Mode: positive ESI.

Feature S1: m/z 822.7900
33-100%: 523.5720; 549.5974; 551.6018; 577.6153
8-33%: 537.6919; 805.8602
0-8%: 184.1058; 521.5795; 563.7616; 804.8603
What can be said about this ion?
Best ion formula, uncertain: C52H104NO5+. Confidence 0.64. Retention time: 72.1 min.
Peak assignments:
  549.5974 C38H77O+

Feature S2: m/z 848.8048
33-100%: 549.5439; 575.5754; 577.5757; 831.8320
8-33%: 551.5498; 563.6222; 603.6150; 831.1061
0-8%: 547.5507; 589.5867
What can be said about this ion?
Best ion formula, uncertain: C54H106NO5+. This scan alone may not settle the call. Retention time: 72.1 min.

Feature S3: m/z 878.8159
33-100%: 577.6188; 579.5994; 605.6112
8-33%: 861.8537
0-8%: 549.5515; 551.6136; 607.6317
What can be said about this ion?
Best ion formula, uncertain: C55H108NO6+. This scan alone may not settle the call. Retention time: 72.1 min.

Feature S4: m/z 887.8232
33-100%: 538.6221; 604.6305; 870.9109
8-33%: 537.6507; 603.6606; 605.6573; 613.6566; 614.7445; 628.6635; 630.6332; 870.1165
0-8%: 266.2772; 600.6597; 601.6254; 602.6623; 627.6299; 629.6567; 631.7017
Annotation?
Best ion formula, uncertain: C57H108NO5+. The selected precursor is its M+1 isotope peak. Retention time: 72.1 min.

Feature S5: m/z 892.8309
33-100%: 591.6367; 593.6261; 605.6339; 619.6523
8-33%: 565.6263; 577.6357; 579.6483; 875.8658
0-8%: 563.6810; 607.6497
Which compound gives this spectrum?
Best ion formula, uncertain: C56H110NO6+. Retention time: 72.2 min.

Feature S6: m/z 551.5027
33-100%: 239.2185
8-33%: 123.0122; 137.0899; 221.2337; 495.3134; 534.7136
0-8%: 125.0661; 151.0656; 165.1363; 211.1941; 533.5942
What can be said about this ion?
Ion formula C35H67O4+; adduct and structure open. This scan alone may not settle the call. Retention time: 72.2 min.

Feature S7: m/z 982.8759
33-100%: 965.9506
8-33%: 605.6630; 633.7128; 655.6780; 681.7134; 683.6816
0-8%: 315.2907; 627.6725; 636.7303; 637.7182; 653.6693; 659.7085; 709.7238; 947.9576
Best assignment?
Best ion formula, uncertain: C63H116NO6+. Much of the strong signal is not assigned to this ion. Retention time: 72.3 min.

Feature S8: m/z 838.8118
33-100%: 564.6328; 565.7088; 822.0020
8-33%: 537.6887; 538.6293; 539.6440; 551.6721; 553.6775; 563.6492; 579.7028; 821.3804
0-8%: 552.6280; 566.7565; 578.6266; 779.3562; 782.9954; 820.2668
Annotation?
Best ion formula, uncertain: C53H106NO5+. The selected precursor is its M+2 isotope peak. Retention time: 72.3 min.

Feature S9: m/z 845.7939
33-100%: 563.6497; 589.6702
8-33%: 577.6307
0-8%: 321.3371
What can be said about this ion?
Best ion formula, uncertain: C55H105O5+. Retention time: 72.3 min.

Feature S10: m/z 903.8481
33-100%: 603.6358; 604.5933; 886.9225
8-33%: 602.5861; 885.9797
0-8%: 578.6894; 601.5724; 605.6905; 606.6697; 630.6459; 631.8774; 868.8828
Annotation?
Best ion formula, uncertain: C57H111N2O5+. This ion alone may not settle the call. Retention time: 72.3 min.

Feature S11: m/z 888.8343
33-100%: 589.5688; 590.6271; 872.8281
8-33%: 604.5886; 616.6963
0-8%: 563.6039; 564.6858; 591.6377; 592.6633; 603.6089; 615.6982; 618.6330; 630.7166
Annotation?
Best ion formula, uncertain: C57H110NO5+. This scan alone may not settle the call. Retention time: 72.4 min.

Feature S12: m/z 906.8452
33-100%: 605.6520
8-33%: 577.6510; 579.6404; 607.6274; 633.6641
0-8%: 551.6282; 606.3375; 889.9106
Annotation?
Best ion formula, uncertain: C57H112NO6+. Retention time: 72.4 min.

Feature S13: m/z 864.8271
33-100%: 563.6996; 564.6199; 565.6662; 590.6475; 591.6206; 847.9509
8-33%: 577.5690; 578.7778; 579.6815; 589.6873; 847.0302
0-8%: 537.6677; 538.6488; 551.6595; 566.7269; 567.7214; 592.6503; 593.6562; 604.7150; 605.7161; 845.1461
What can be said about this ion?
Best ion formula, uncertain: C55H108NO5+. The selected precursor is its M+2 isotope peak. Retention time: 72.4 min.

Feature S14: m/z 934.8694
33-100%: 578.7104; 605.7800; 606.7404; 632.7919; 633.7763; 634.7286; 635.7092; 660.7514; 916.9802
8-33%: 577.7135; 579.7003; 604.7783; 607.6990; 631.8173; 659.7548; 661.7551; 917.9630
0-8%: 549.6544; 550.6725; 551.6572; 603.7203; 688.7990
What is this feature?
Best ion formula, uncertain: C59H114NO6+. The selected precursor is its M+2 isotope peak. Retention time: 72.4 min.

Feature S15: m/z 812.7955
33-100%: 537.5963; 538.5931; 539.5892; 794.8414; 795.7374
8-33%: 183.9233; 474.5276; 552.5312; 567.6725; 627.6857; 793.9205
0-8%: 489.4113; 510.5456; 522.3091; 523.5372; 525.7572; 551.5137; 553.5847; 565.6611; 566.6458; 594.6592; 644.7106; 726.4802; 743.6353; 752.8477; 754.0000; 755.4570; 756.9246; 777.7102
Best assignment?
Best ion formula, uncertain: C51H104NO5+. The selected precursor is its M+2 isotope peak. Retention time: 72.5 min.

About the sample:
Sample origin: Homo sapiens
Acquired on: LTQ Orbitrap Velos
This injection: method: lipidomics, positive mode; material: Calu-3 2B4 cells; treatment: icMERS-CoV infection; time: 24 hours
Study: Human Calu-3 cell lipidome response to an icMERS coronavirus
